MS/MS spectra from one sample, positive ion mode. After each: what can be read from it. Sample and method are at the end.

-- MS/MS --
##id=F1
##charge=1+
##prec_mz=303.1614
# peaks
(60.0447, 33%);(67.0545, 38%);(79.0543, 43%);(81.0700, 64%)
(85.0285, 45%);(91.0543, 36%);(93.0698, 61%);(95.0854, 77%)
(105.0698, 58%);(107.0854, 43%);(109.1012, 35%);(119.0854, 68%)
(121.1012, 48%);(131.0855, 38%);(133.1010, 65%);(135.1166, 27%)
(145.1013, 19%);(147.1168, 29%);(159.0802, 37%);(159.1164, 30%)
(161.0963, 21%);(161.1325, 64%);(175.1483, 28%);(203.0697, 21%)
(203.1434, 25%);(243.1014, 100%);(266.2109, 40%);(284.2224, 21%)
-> Low-mass fragments fit 161.1325 C12H17+, 159.1164 C12H15+, 147.1168 C11H15+, 145.1013 C11H13+, 135.1166 C10H15+, 133.1010 C10H13+, 131.0855 C10H11+, 121.1012 C9H13+, 119.0854 C9H11+, 109.1012 C8H13+, 107.0854 C8H11+, 105.0698 C8H9+, 95.0854 C7H11+, 93.0698 C7H9+, 91.0543 C7H7+, 85.0285 C4H5O2+, 81.0700 C6H9+, 79.0543 C6H7+, 67.0545 C5H7+, 60.0447 C2H6NO+. Retention 226 s.

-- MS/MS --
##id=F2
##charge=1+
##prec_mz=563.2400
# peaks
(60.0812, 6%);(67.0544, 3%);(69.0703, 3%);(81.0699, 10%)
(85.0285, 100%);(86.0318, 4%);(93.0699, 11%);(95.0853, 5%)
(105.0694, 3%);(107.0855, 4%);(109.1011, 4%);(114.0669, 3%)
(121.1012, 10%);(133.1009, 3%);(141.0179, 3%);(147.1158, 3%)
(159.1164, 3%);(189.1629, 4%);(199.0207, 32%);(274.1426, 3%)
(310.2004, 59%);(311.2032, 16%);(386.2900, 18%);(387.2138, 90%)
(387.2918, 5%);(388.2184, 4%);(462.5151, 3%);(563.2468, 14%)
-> Low-mass fragments fit 121.1012 C9H13+, 93.0699 C7H9+, 85.0285 C4H5O2+, 81.0699 C6H9+, 60.0812 C3H10N+. Retention 231 s.

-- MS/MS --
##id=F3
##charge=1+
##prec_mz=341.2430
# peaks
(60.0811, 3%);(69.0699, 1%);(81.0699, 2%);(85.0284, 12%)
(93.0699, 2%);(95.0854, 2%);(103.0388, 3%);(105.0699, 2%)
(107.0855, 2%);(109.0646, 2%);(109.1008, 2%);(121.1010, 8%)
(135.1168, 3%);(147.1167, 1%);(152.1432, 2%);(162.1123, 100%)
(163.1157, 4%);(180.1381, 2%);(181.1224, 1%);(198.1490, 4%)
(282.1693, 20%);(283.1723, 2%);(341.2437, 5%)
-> C18H33N2O4+; most likely C18H32N2O4 as [M+H]+. No structure assigned. Retention 243 s.
Annotated peaks: 341.2437 C18H33N2O4+ precursor; 282.1693 C15H24NO4+; 162.1123 C7H16NO3+; 121.1010 C9H13+; 85.0284 C4H5O2+

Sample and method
Species: Homo sapiens
Instrument: Q Exactive
Preparation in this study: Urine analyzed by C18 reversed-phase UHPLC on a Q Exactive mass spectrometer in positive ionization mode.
Clinical group: healthy
Method: C18 RP-UHPLC positive mode, Q Exactive
Material: urine
Dataset: SEED Grants - - Urine
MassIVE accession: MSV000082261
